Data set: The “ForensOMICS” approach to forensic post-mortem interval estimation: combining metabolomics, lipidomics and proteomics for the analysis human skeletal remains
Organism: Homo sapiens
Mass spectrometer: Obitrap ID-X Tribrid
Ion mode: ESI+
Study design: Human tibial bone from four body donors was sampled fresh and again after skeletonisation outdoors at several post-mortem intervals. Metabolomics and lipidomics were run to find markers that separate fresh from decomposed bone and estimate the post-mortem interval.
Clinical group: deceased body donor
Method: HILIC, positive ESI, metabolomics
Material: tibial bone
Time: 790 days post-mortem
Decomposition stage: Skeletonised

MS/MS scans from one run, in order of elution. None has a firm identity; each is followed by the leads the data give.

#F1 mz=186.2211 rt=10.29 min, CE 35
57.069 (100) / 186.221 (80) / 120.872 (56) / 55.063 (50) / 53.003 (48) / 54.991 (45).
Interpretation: The ion is C12H28N+. Much of the strong signal is not assigned to this ion.

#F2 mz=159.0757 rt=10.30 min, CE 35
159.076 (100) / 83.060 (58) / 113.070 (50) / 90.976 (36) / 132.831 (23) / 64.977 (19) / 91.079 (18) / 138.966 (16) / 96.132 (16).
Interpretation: [M+H]+ of C6H10N2O3; a weak lead is 5-hydroxyectoine, CC1=NC(C(=O)O)C(O)CN1 or something close to it.

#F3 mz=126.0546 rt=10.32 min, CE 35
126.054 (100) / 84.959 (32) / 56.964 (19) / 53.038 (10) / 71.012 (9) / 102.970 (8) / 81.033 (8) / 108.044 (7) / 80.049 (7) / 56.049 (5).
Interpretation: Likely formula C6H7NO2 ([M+H]+, ion C6H8NO2+).

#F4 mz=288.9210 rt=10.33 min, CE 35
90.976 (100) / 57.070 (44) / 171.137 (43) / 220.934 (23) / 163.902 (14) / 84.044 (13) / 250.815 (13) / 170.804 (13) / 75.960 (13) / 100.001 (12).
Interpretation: Formula: undetermined. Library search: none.

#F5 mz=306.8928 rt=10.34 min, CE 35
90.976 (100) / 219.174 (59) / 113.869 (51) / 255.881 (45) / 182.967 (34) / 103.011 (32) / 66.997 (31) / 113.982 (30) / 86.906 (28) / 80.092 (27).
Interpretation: Likely inorganic or metal-containing ion.

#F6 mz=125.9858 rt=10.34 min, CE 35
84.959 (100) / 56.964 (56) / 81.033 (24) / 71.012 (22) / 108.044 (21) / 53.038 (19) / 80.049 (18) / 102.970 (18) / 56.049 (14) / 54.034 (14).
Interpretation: Reads as calcium adduct ion (CaC3H4NO2+). The spectrum may be mixed.

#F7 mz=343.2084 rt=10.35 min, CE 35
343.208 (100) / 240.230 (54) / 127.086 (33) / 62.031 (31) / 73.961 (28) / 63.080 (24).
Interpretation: Best ion formula, uncertain: C14H27N6O4+. This scan alone may not settle the call.

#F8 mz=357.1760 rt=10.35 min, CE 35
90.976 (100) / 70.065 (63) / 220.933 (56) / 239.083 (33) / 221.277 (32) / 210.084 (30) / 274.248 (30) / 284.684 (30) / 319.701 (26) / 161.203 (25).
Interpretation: The ion is C15H25N4O6+. This scan alone may not settle the call. Much of the strong signal is not assigned to this ion. The spectrum may be mixed.

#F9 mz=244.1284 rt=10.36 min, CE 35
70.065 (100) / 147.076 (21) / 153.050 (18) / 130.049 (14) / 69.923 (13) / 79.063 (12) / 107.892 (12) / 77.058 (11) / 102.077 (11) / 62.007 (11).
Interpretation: [M+H]+ of C10H17N3O4; probably Pro-Gln, NC(=O)CCC(NC(=O)C1CCCN1)C(=O)O or a near isomer. Likely class: Carboxylic acids and derivatives. This scan alone may not settle the call.
Peak assignments: 70.065 C4H8N+ (C6H10N2O4 lost) | 130.049 C5H8NO3+ (C5H10N2O lost) | 147.076 C5H11N2O3+ (C5H7NO lost)
Ranked candidates for C10H17N3O4 [M+H]+: Pro-Gln, NC(=O)CCC(NC(=O)C1CCCN1)C(=O)O: 0.78 | none of these: 0.22

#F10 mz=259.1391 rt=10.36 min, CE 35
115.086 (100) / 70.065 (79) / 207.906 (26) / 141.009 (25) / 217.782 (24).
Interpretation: Best ion formula, uncertain: C10H19N4O4+.
Peak assignments: 70.065 C4H8N+ (C6H11N3O4 lost) | 115.086 C5H11N2O+ (C5H8N2O3 lost)
Ranked candidates for C10H18N4O4 [M+H]+: NC(=O)C1CCCN1C(=O)CNC(=O)C(N)CO (in silico): 0.10 | NCC(=O)NC(CO)C(=O)N1CCCC1C(N)=O (in silico): 0.04 | none of these: 0.86

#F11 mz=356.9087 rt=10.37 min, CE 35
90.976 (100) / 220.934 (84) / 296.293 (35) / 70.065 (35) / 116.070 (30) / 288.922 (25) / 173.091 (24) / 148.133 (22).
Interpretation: Likely inorganic or metal-containing ion. This scan alone may not settle the call.

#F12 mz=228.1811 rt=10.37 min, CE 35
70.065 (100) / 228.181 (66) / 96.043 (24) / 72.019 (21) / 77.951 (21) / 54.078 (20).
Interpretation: Likely formula C10H21N5O ([M+H]+, ion C10H22N5O+). Likely class: Carboxylic acids and derivatives. This scan alone may not settle the call. The spectrum may be mixed.
Peak assignments: 70.065 C4H8N+ (C6H14N4O lost) | 228.181 precursor
Ranked candidates for C10H21N5O [M+H]+: N=C(N)NCCCCNC(=O)C1CCCN1 (in silico): 0.14 | none of these: 0.86

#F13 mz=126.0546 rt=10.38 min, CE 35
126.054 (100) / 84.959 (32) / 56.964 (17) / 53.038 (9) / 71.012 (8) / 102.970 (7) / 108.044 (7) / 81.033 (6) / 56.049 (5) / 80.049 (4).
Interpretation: Likely formula C6H7NO2 ([M+H]+, ion C6H8NO2+).

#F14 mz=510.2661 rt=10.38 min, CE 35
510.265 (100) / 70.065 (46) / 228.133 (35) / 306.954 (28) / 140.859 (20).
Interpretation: Likely formula C22H35N7O7 ([M+H]+, ion C22H36N7O7+). Likely class: Polypeptides. This scan alone may not settle the call.
Peak assignments: 70.065 C4H8N+ | 228.133 C10H18N3O3+ | 510.265 precursor

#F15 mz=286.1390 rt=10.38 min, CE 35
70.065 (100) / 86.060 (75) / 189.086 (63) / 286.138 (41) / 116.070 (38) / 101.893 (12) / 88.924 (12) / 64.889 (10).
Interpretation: [M+H]+ of C12H19N3O5; a weak lead is O=C(O)CNC(=O)C1CC(O)CN1C(=O)C1CCCN1 or something close to it. Likely class: Carboxylic acids and derivatives.
Peak assignments: 70.065 C4H8N+ | 86.060 C4H8NO+ | 116.070 C5H10NO2+ (C7H10N2O3 lost) | 189.086 C7H13N2O4+ (C5H7NO lost) | 286.138 precursor
Ranked candidates for C12H19N3O5 [M+H]+: O=C(O)CNC(=O)C1CC(O)CN1C(=O)C1CCCN1: 0.68 | none of these: 0.32
